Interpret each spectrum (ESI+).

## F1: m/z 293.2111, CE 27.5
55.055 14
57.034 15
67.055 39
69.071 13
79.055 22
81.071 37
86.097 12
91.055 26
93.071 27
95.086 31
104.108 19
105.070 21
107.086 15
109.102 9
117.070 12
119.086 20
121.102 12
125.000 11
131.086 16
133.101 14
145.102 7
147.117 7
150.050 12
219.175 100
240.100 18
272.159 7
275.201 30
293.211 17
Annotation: Losses from the precursor: H2O to 275.201. Low-mass fragments fit 147.117 C11H15+, 145.102 C11H13+, 133.101 C10H13+, 131.086 C10H11+, 121.102 C9H13+, 119.086 C9H11+, 117.070 C9H9+, 109.102 C8H13+, 107.086 C8H11+, 105.070 C8H9+, 104.108 C5H14NO+, 95.086 C7H11+, 93.071 C7H9+, 91.055 C7H7+, 86.097 C5H12N+, 81.071 C6H9+, 79.055 C6H7+. Commonly read as 104.108 (choline), 91.055 (benzyl or tropylium), though other structures fit.

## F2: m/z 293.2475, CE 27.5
55.055 8 C4H7+
67.055 87 C5H7+
69.071 8 C5H9+
79.055 11 C6H7+
81.071 100 C6H9+
83.086 5 C6H11+
91.055 4 C7H7+
93.071 11 C7H9+
95.086 76 C7H11+ (loss of C12H22O2)
105.071 4 C8H9+ (loss of C11H24O2)
107.086 8 C8H11+ (loss of C11H22O2)
109.102 43 C8H13+ (loss of C11H20O2)
119.086 6 C9H11+ (loss of C10H22O2)
121.101 8 C9H13+ (loss of C10H20O2)
123.117 33 C9H15+ (loss of C10H18O2)
131.085 4 C10H11+ (loss of C9H22O2)
135.117 6 C10H15+ (loss of C9H18O2)
137.133 13 C10H17+ (loss of C9H16O2)
173.133 5
237.112 6
243.211 9 C18H27+ (loss of CH6O2)
261.221 10 C18H29O+ (loss of CH4O)
293.248 41 C19H33O2+ precursor
Annotation: Tentatively the lipid FA 18:3 methyl ester (C19H32O2, [M+H]+).

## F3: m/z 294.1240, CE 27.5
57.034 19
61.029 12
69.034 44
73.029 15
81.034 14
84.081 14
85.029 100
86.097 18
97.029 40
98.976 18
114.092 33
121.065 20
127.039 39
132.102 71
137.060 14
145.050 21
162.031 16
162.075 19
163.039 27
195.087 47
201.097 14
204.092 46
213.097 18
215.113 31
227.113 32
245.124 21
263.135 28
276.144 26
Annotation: Low-mass fragments fit 121.065 C8H9O+, 114.092 C6H12NO+, 97.029 C5H5O2+, 86.097 C5H12N+, 85.029 C4H5O2+, 84.081 C5H10N+. Commonly read as 86.097 (leucine or isoleucine immonium), though other structures fit.

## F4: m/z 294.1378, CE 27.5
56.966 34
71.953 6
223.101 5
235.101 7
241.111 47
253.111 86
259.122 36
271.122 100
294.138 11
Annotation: Reads as metal adduct ion.

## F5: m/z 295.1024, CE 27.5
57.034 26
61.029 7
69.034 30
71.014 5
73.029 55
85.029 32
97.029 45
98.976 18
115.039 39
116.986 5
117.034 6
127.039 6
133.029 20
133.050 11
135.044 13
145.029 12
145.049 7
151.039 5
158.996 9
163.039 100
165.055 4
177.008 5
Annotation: Losses from the precursor: C6H10O5 to 133.050, C6H12O6 to 115.039. Low-mass fragments fit 133.050 C5H9O4+, 127.039 C6H7O3+, 115.039 C5H7O3+, 97.029 C5H5O2+, 85.029 C4H5O2+.

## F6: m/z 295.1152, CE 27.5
69.034 5 C4H5O+
85.029 7 C4H5O2+
97.029 5 C5H5O2+ (loss of C6H10N6O2)
150.078 100 C6H8N5+ (loss of C5H7NO4)
163.039 8
295.116 5 C11H15N6O4+ precursor
Annotation: Ion C11H15N6O4+, likely [M+H]+ of C11H14N6O4; structure open. Likely class: Purine nucleosides.
Possible structures for C11H14N6O4 [M+H]+ (probability): CNc1ncnc2c1ncn2C1OC(C(N)=O)C(O)C1O, p=0.27 | CNc1ncnc2c1ncn2C1OC(CN=O)C(O)C1O (in silico), p=0.03 | none of these, p=0.70

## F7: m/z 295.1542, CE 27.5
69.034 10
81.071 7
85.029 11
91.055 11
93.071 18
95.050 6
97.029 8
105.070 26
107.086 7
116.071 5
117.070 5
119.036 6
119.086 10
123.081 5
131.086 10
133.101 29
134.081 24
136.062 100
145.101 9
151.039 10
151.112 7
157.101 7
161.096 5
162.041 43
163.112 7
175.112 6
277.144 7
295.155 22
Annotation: Tentative composition C16H23O5+. Some main peaks are unassigned, so the spectrum may be mixed.

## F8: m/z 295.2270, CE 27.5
53.040 13 C4H5+
55.055 20 C4H7+
57.071 8 C4H9+
67.055 37 C5H7+
69.071 36 C5H9+
79.055 29 C6H7+
81.034 48 C5H5O+
81.071 36 C6H9+
83.050 16 C5H7O+
83.086 10 C6H11+
91.055 14 C7H7+
93.071 30 C7H9+
95.050 28 C6H7O+
95.086 17 C7H11+
105.070 20 C8H9+ (loss of C10H22O3)
107.086 19 C8H11+ (loss of C10H20O3)
109.102 10 C8H13+ (loss of C10H18O3)
119.086 7 C9H11+ (loss of C9H20O3)
121.102 7 C9H13+ (loss of C9H18O3)
125.096 9 C8H13O+ (loss of C10H18O2)
133.102 13 C10H13+ (loss of C8H18O3)
135.117 7 C10H15+ (loss of C8H16O3)
147.117 9 C11H15+ (loss of C7H16O3)
151.112 25 C10H15O+ (loss of C8H16O2)
161.133 15 C12H17+ (loss of C6H14O3)
241.195 9 C18H25+ (loss of 3 H2O)
259.206 7 C18H27O+ (loss of 2 H2O)
277.216 100 C18H29O2+ (loss of H2O)
Annotation: Tentatively the lipid FA 18:3;O (C18H30O3, [M+H]+).

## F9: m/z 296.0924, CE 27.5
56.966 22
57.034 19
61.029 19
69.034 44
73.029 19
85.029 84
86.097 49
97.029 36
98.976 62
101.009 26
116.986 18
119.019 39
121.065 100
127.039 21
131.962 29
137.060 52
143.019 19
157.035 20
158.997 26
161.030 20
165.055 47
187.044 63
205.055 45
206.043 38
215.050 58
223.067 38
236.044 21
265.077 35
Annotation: Low-mass fragments fit 127.039 C6H7O3+, 121.065 C8H9O+, 97.029 C5H5O2+, 86.097 C5H12N+, 85.029 C4H5O2+. Commonly read as 86.097 (leucine or isoleucine immonium), though other structures fit.

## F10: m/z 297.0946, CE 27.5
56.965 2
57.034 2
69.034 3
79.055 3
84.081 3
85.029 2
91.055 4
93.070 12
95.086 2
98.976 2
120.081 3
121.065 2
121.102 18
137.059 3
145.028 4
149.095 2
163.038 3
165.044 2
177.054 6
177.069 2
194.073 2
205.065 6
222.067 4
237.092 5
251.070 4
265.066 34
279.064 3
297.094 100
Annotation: Low-mass fragments fit 121.065 C8H9O+, 120.081 C8H10N+, 95.086 C7H11+, 93.070 C7H9+, 91.055 C7H7+, 85.029 C4H5O2+, 84.081 C5H10N+, 79.055 C6H7+, 69.034 C4H5O+.

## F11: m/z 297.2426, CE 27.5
55.055 25 C4H7+
67.055 76 C5H7+
69.071 34 C5H9+
71.050 11 C4H7O+
79.055 25 C6H7+
81.071 100 C6H9+
83.086 16 C6H11+
91.055 13 C7H7+
93.071 33 C7H9+
95.086 92 C7H11+
97.065 10 C6H9O+
97.102 15 C7H13+
105.070 11 C8H9+ (loss of C10H24O3)
107.086 22 C8H11+ (loss of C10H22O3)
109.102 45 C8H13+ (loss of C10H20O3)
119.086 12 C9H11+ (loss of C9H22O3)
121.102 25 C9H13+ (loss of C9H20O3)
123.117 20 C9H15+ (loss of C9H18O3)
131.086 8 C10H11+ (loss of C8H22O3)
133.102 12 C10H13+ (loss of C8H20O3)
135.117 16 C10H15+ (loss of C8H18O3)
137.133 10 C10H17+ (loss of C8H16O3)
147.117 10 C11H15+ (loss of C7H18O3)
161.133 10 C12H17+ (loss of C6H16O3)
243.211 10 C18H27+ (loss of 3 H2O)
261.222 23 C18H29O+ (loss of 2 H2O)
279.232 69 C18H31O2+ (loss of H2O)
297.242 41 C18H33O3+ precursor
Annotation: Tentatively the lipid FA 18:1;O2 (C18H34O4, [M+H-H2O]+).

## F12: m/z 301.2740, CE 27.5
55.055 12 C4H7+
56.966 6
67.055 45 C5H7+
69.071 22 C5H9+
71.050 9 C4H7O+
79.055 10 C6H7+
81.071 47 C6H9+
83.086 8 C6H11+
85.065 5 C5H9O+
91.055 4 C7H7+
93.070 17 C7H9+
95.086 100 C7H11+
97.102 6 C7H13+
98.976 6
107.086 11 C8H11+ (loss of C10H26O3)
109.102 21 C8H13+ (loss of C10H24O3)
113.097 36 C7H13O+ (loss of C11H24O2)
119.086 4 C9H11+ (loss of C9H26O3)
121.102 12 C9H13+ (loss of C9H24O3)
123.117 10 C9H15+ (loss of C9H22O3)
135.117 7 C10H15+ (loss of C8H22O3)
137.133 5 C10H17+ (loss of C8H20O3)
168.006 7
247.242 5 C18H31+ (loss of 3 H2O)
258.052 8
265.252 8
285.040 8
286.047 58
Annotation: Ion C18H37O3+, likely [M+H]+ of C18H36O3; structure open. Likely class: Fatty Acyls.

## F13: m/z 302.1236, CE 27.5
67.055 25 C5H7+
69.034 16 C4H5O+
69.071 6 C5H9+
70.066 11 C4H8N+
81.034 5 C5H5O+
85.029 35 C4H5O2+
95.050 45 C6H7O+
97.029 30 C5H5O2+
109.029 8 C6H5O2+ (loss of C7H15NO5)
112.076 39 C6H10NO+ (loss of C7H10O6)
127.039 8 C6H7O3+ (loss of C7H13NO4)
140.071 100 C7H10NO2+ (loss of C6H10O5)
154.086 6 C8H12NO2+ (loss of C5H8O5)
182.081 56 C9H12NO3+ (loss of C4H8O4)
206.081 13 C11H12NO3+ (loss of C2H8O4)
248.092 9 C13H14NO4+ (loss of 3 H2O)
302.119 4
Annotation: Ion C13H20NO7+, likely [M+H]+ of C13H19NO7; structure open.
Possible structures for C13H19NO7 [M+H]+ (probability): CCC1=C(C)C(=O)N(C2OC(CO)C(O)C(O)C2O)C1=O, p=0.39 | none of these, p=0.61

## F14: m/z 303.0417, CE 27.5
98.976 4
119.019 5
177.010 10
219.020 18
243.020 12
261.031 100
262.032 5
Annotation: Losses from the precursor: C2H2O to 261.031, C2H4O2 to 243.020.

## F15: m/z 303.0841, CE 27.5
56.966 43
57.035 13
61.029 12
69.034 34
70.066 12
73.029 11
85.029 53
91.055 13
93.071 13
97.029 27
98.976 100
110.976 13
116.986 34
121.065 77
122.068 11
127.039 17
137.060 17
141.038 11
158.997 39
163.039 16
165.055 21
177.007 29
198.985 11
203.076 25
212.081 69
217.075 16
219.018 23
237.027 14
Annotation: Low-mass fragments fit 127.039 C6H7O3+, 121.065 C8H9O+, 97.029 C5H5O2+, 93.071 C7H9+, 91.055 C7H7+, 85.029 C4H5O2+, 73.029 C3H5O2+, 70.066 C4H8N+.

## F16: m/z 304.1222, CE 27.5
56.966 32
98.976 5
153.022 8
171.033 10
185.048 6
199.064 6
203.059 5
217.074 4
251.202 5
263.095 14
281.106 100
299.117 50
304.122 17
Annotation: Probably not a sample metabolite as such: calcium adduct ion, CaC15H22NO3+.

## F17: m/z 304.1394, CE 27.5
69.034 5 C4H5O+
70.066 6 C4H8N+
79.055 4 C6H7+
81.071 4 C6H9+
85.029 8 C4H5O2+
86.097 19 C5H12N+
96.081 8 C6H10N+
98.976 6
123.044 4 C7H7O2+ (loss of C6H15NO5)
124.076 100 C7H10NO+ (loss of C6H12O6)
137.060 4 C8H9O2+ (loss of C5H13NO5)
142.086 32 C7H12NO2+ (loss of C6H10O5)
157.134 7
185.128 4
Annotation: Ion C13H22NO7+, likely [M+H]+ of C13H21NO7; structure open.

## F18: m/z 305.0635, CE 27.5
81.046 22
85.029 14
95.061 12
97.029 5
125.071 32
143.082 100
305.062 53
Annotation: Low-mass fragments fit 143.082 C6H11N2O2+, 125.071 C6H9N2O+, 95.061 C5H7N2+, 85.029 C4H5O2+.

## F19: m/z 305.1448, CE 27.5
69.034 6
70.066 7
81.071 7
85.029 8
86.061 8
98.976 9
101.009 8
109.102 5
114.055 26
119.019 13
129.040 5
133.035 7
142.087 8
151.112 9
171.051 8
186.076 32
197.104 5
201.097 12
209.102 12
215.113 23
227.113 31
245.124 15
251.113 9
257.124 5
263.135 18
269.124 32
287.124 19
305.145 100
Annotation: Losses from the precursor: 2 H2O to 269.124, C2H2O to 263.135, 3 H2O to 251.113, C2H4O2 to 245.124. Low-mass fragments fit 142.087 C7H12NO2+, 114.055 C5H8NO2+, 86.061 C4H8NO+, 85.029 C4H5O2+.

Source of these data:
Species named by the depositors: Osmanthus fragrans
Acquired on: Q Exactive
Study: Reference metabolome of Osmanthus fragrans, several tissues, redundant spectra removed
